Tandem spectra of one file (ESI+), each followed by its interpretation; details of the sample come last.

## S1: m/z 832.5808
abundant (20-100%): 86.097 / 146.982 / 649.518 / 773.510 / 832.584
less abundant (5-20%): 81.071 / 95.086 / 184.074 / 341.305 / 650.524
Ion formula probably C46H84NNaO8P+. Class: Glycerophospholipids. Confidence 0.85. Retention 13.0 min.
Peak assignments: 832.584 C46H84NNaO8P+ (precursor); 773.510 C43H75NaO8P+; 341.305 C21H41O3+; 146.982 C2H5NaO4P+; 95.086 C7H11+; 86.097 C5H12N+; 81.071 C6H9+

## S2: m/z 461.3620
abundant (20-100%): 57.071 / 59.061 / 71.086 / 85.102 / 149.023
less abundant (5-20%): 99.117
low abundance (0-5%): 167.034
Ion formula C29H49O4+; adduct and structure open. Class: Benzene and substituted derivatives. Confidence 1.00. Retention 12.6 min.
Peak assignments: 167.034 C8H7O4+; 149.023 C8H5O3+; 99.117 C7H15+; 85.102 C6H13+; 71.086 C5H11+; 57.071 C4H9+

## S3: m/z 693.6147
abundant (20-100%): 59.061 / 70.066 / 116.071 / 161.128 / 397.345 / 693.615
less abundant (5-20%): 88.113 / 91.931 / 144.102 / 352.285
Ion formula probably C42H81N2O5+. The call may need more than this one scan. Confidence 0.52. Retention 13.1 min.
Peak assignments: 693.615 C42H81N2O5+ (precursor); 397.345 C23H45N2O3+; 352.285 C21H38NO3+; 161.128 C7H17N2O2+; 144.102 C7H14NO2+; 116.071 C5H10NO2+; 88.113 C5H14N+; 70.066 C4H8N+; 59.061 C2H7N2+

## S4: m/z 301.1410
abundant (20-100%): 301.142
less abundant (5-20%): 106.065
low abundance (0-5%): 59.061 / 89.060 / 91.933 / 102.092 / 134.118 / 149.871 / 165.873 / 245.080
Mass differences fit C4H8 to 245.080. Fragments with one fitting formula: 134.118 C6H16NO2+, 106.065 C7H8N+, 89.060 C4H9O2+, 59.061 C2H7N2+. Possible markers: 89.060 (polyethylene glycol unit). Ranked ion formulas (unconfirmed): C14H17N6O2+, score 0.28. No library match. Retention 12.9 min.

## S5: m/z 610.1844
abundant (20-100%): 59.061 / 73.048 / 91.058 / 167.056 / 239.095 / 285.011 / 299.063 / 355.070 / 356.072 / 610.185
Likely siloxane background ion. Confidence 0.95. Retention 12.8 min.

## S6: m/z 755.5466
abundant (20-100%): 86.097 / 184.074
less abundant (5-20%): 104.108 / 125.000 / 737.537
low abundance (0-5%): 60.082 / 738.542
Ion formula probably C40H81KN2O6P+. Another ion of the same compound would help confirm this. Confidence 0.52. Retention 12.6 min.
Peak assignments: 737.537 C40H79KN2O5P+; 104.108 C5H14NO+; 86.097 C5H12N+; 60.082 C3H10N+

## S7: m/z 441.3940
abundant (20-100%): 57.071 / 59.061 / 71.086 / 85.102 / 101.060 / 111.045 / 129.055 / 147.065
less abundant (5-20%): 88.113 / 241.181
Ion C27H53O4+, likely [M+H]+ of C27H52O4; structure open. Class: Fatty Acyls. Confidence 0.90. Retention 13.3 min.
Structure candidates for C27H52O4 [M+H]+, most likely first: CCCCCCCCCCCCCOC(=O)CCCCC(=O)OCCCCCCCC (in silico): 0.14; other: 0.86
Peak assignments: 241.181 C14H25O3+; 147.065 C6H11O4+; 129.055 C6H9O3+; 111.045 C6H7O2+; 101.060 C5H9O2+; 85.102 C6H13+; 71.086 C5H11+; 57.071 C4H9+

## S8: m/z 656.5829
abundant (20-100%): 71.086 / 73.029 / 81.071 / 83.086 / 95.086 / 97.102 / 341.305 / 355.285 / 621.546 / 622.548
Ion formula probably C39H78NO6+. Retention 12.8 min.
Peak assignments: 621.546 C39H73O5+; 355.285 C21H39O4+; 341.305 C21H41O3+; 97.102 C7H13+; 95.086 C7H11+; 83.086 C6H11+; 81.071 C6H9+; 73.029 C3H5O2+; 71.086 C5H11+

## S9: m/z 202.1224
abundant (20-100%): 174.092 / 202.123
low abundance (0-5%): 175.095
[M+H]+ of C13H15NO; best candidate, uncertain: 6-ethoxy-2,4-dimethylquinoline, CCOc1ccc2nc(C)cc(C)c2c1. Confidence 0.66. Retention 12.6 min.
Structure candidates for C13H15NO [M+H]+, most likely first: 6-ethoxy-2,4-dimethylquinoline, CCOc1ccc2nc(C)cc(C)c2c1: 0.66; other: 0.34
Peak assignments: 202.123 C13H16NO+ (precursor); 174.092 C11H12NO+

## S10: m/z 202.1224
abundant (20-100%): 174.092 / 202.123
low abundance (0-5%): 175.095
[M+H]+ of C13H15NO; best candidate, uncertain: 6-ethoxy-2,4-dimethylquinoline, CCOc1ccc2nc(C)cc(C)c2c1. Confidence 0.66. Retention 12.4 min.
Structure candidates for C13H15NO [M+H]+, most likely first: 6-ethoxy-2,4-dimethylquinoline, CCOc1ccc2nc(C)cc(C)c2c1: 0.66; other: 0.34
Peak assignments: 202.123 C13H16NO+ (precursor); 174.092 C11H12NO+

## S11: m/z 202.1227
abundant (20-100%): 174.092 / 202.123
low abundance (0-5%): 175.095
[M+H]+ of C13H15NO; best candidate, uncertain: 6-ethoxy-2,4-dimethylquinoline, CCOc1ccc2nc(C)cc(C)c2c1. Class: Quinolines and derivatives. Confidence 0.67. Retention 12.7 min.
Structure candidates for C13H15NO [M+H]+, most likely first: 6-ethoxy-2,4-dimethylquinoline, CCOc1ccc2nc(C)cc(C)c2c1: 0.67; other: 0.33
Peak assignments: 202.123 C13H16NO+ (precursor); 174.092 C11H12NO+

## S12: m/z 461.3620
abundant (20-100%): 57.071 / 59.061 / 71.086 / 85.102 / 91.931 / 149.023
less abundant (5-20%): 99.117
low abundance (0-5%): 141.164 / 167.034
[M+H]+ of C29H48O4; a weak lead is CC(C)CCCCCCCCOC(=O)c1ccccc1C(=O)OCCCCCCCC(C)C or something close to it. Class: Benzene and substituted derivatives. Confidence 0.51. Retention 13.2 min.
Structure candidates for C29H48O4 [M+H]+, most likely first: CC(C)CCCCCCCCOC(=O)c1ccccc1C(=O)OCCCCCCCC(C)C: 0.10; 1-O-decyl 2-O-undecyl benzene-1,2-dicarboxylate, CCCCCCCCCCCOC(=O)c1ccccc1C(=O)OCCCCCCCCCC: 0.08; CC(C)CCCCCCCCCCOC(=O)c1ccccc1C(=O)OCCCCCC(C)C: 0.05; 1-O-decyl 2-O-(9-methyldecyl) benzene-1,2-dicarboxylate, CCCCCCCCCCOC(=O)c1ccccc1C(=O)OCCCCCCCCC(C)C: 0.04; 2-O-(8-methylnonyl) 1-O-undecyl benzene-1,2-dicarboxylate, CCCCCCCCCCCOC(=O)c1ccccc1C(=O)OCCCCCCCC(C)C: 0.03; other: 0.70
Peak assignments: 167.034 C8H7O4+; 149.023 C8H5O3+; 141.164 C10H21+; 99.117 C7H15+; 85.102 C6H13+; 71.086 C5H11+; 57.071 C4H9+

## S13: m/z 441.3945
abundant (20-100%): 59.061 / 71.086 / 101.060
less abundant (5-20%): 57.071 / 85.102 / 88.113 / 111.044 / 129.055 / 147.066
Ion C27H53O4+, likely [M+H]+ of C27H52O4; structure open. Class: Fatty Acyls. Confidence 0.90. Retention 12.7 min.
Structure candidates for C27H52O4 [M+H]+, most likely first: CCCCCCCCCCCCCOC(=O)CCCCC(=O)OCCCCCCCC (in silico): 0.14; other: 0.86
Peak assignments: 147.066 C6H11O4+; 129.055 C6H9O3+; 111.044 C6H7O2+; 101.060 C5H9O2+; 85.102 C6H13+; 71.086 C5H11+; 57.071 C4H9+

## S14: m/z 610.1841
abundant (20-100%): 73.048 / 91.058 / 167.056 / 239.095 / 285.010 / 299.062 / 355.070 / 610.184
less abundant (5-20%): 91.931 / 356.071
Likely siloxane background ion. Confidence 0.95. Retention 13.3 min.

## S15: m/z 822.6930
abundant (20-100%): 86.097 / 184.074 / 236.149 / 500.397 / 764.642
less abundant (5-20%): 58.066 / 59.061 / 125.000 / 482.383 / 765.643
Fragments with one fitting formula: 86.097 C5H12N+, 59.061 C2H7N2+, 58.066 C3H8N+. No formula scored well. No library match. Retention 13.3 min.

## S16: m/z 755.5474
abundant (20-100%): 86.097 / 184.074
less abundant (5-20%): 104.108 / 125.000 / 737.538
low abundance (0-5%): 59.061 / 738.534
Mass differences fit H2O to 737.538. Fragments with one fitting formula: 104.108 C5H14NO+, 86.097 C5H12N+. Ranked ion formulas (unconfirmed): C50H72N2NaO2+, score 0.09. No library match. Retention 12.7 min.

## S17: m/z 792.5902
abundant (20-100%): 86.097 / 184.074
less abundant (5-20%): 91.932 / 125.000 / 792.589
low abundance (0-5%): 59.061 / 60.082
Likely the lipid PC O-38:6 (C46H82NO7P, [M+H]+). Confidence 0.88. Retention 12.8 min.
Peak assignments: 792.589 C46H83NO7P+ (precursor); 184.074 C5H15NO4P+; 125.000 C2H6O4P+; 86.097 C5H12N+; 60.082 C3H10N+

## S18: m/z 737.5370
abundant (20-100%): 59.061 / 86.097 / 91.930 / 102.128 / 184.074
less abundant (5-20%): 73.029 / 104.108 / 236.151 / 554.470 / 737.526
Fragments with one fitting formula: 104.108 C5H14NO+, 102.128 C6H16N+, 86.097 C5H12N+, 73.029 C3H5O2+, 59.061 C2H7N2+. No formula scored well. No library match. Retention 12.7 min.

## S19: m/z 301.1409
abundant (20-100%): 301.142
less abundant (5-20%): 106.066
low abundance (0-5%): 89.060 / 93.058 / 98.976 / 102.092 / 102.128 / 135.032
Fragments with one fitting formula: 106.066 C7H8N+, 102.128 C6H16N+, 89.060 C4H9O2+. Possible markers: 89.060 (polyethylene glycol unit). No formula scored well. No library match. Retention 12.7 min.

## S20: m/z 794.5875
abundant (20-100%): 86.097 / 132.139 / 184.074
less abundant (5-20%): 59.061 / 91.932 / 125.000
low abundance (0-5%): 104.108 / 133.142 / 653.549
Fragments with one fitting formula: 132.139 C7H18NO+, 86.097 C5H12N+, 59.061 C2H7N2+. No formula scored well. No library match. Retention 13.3 min.

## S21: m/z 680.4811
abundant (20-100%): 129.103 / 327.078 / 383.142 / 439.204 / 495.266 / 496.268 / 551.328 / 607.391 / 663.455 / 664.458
Likely Tris(2,4-di-tert-butylphenyl)phosphate, CC(C)(C)c1ccc(OP(=O)(Oc2ccc(C(C)(C)C)cc2C(C)(C)C)Oc2ccc(C(C)(C)C)cc2C(C)(C)C)c(C(C)(C)C)c1 (C42H63O4P, [M+NH4]+). Class: Organic phosphoric acids and derivatives. Confidence 0.82. Retention 13.3 min.
Structure candidates for C42H63O4P [M+NH4]+, most likely first: Tris(2,4-di-tert-butylphenyl)phosphate, CC(C)(C)c1ccc(OP(=O)(Oc2ccc(C(C)(C)C)cc2C(C)(C)C)Oc2ccc(C(C)(C)C)cc2C(C)(C)C)c(C(C)(C)C)c1: 0.82; other: 0.18
Peak assignments: 663.455 C42H64O4P+; 607.391 C38H56O4P+; 551.328 C34H48O4P+; 495.266 C30H40O4P+; 439.204 C26H32O4P+; 383.142 C22H24O4P+; 327.078 C18H16O4P+

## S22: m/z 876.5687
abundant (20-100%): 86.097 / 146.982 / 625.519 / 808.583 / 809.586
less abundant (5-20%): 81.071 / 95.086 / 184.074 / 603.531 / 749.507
Fragments with one fitting formula: 95.086 C7H11+, 86.097 C5H12N+, 81.071 C6H9+. No formula scored well. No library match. Retention 13.2 min.

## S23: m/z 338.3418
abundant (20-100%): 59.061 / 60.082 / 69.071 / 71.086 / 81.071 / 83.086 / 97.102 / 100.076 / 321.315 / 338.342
Ion C22H44NO+, likely [M+H]+ of C22H43NO; structure open. Confidence 0.81. Retention 12.3 min.
Peak assignments: 338.342 C22H44NO+ (precursor); 321.315 C22H41O+; 100.076 C5H10NO+; 97.102 C7H13+; 83.086 C6H11+; 81.071 C6H9+; 71.086 C5H11+; 69.071 C5H9+; 60.082 C3H10N+

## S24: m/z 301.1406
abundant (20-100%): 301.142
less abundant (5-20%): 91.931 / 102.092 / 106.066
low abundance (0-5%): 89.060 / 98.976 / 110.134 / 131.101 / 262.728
Fragments with one fitting formula: 106.066 C7H8N+, 89.060 C4H9O2+. Possible markers: 89.060 (polyethylene glycol unit). No formula scored well. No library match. Retention 12.5 min.

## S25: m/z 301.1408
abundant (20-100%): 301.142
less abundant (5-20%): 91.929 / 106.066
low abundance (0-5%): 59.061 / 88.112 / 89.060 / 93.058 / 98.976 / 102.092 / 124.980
Fragments with one fitting formula: 106.066 C7H8N+, 89.060 C4H9O2+, 88.112 C5H14N+, 59.061 C2H7N2+. Possible markers: 89.060 (polyethylene glycol unit). No formula scored well. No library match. Retention 12.4 min.

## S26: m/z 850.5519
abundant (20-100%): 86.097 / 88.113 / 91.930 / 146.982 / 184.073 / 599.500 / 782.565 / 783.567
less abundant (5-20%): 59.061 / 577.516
Fragments with one fitting formula: 88.113 C5H14N+, 86.097 C5H12N+, 59.061 C2H7N2+. No formula scored well. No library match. Retention 13.1 min.

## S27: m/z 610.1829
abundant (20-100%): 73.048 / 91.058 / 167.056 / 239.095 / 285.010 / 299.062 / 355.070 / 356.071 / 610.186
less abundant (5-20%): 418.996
Likely siloxane background ion. Confidence 0.95. Retention 13.1 min.

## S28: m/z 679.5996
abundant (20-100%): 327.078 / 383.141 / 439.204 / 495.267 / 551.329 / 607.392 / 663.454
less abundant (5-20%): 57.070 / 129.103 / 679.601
Fragments with one fitting formula: 57.070 C4H9+. No formula scored well. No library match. Retention 13.1 min.

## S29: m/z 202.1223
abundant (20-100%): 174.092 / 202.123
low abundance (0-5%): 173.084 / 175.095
[M+H]+ of C13H15NO; best candidate, uncertain: 6-ethoxy-2,4-dimethylquinoline, CCOc1ccc2nc(C)cc(C)c2c1. Class: Quinolines and derivatives. Confidence 0.67. Retention 13.1 min.
Structure candidates for C13H15NO [M+H]+, most likely first: 6-ethoxy-2,4-dimethylquinoline, CCOc1ccc2nc(C)cc(C)c2c1: 0.67; other: 0.33
Peak assignments: 202.123 C13H16NO+ (precursor); 174.092 C11H12NO+

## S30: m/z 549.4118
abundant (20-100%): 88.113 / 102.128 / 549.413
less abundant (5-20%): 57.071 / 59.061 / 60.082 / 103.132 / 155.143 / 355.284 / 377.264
Ion formula probably C31H58NaO6+. Some main peaks are unassigned, so the spectrum may be mixed. Retention 12.5 min.

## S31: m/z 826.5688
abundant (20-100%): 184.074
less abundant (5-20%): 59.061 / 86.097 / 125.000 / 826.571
Fragments with one fitting formula: 86.097 C5H12N+, 59.061 C2H7N2+. No formula scored well. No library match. Retention 12.5 min.

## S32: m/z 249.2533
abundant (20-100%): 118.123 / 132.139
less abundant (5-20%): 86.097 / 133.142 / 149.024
Fragments with one fitting formula: 132.139 C7H18NO+, 118.123 C6H16NO+. No formula scored well. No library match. Retention 12.6 min.

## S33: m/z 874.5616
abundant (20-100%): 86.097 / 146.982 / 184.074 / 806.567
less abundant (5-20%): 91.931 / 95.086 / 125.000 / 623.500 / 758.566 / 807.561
Fragments with one fitting formula: 95.086 C7H11+, 86.097 C5H12N+. No formula scored well. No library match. Retention 12.5 min.

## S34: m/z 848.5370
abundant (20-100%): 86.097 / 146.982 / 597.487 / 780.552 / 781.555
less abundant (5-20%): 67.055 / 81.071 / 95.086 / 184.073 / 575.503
Ion formula probably C45H80NNaO10P+. Another ion of the same compound would help confirm this. Confidence 0.77. Retention 12.6 min.
Peak assignments: 146.982 C2H5NaO4P+; 95.086 C7H11+; 86.097 C5H12N+; 81.071 C6H9+; 67.055 C5H7+

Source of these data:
Sample origin: Homo sapiens
Mass spectrometer: Q-Exactive
Preparation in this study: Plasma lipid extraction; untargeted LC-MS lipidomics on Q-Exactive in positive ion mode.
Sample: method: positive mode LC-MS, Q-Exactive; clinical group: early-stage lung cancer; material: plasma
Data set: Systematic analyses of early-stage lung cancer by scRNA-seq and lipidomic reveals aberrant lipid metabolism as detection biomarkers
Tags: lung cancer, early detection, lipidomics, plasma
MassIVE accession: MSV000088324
